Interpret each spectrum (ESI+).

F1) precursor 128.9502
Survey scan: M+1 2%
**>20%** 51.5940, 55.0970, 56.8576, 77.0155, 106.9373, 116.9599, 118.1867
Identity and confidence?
Tentative composition C2H3Cl2O2+. Some main peaks are unassigned, so the spectrum may be mixed. tR 18.7 min. CE 30.

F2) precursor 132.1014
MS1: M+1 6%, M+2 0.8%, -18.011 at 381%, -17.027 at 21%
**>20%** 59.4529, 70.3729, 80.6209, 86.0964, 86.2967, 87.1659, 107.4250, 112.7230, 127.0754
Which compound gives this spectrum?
The ion is C6H14NO2+. A better scan would help confirm this. Some main peaks are unassigned, so the spectrum may be mixed. tR 18.7 min. CE 30.

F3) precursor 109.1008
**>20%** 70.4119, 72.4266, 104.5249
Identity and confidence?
Tentative composition C8H13+. May be an in-source fragment. Some main peaks are unassigned, so the spectrum may be mixed. The spectrum may be mixed. tR 18.7 min. CE 30.

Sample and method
MS platform: Thermo Scientific Q Exactive Plus
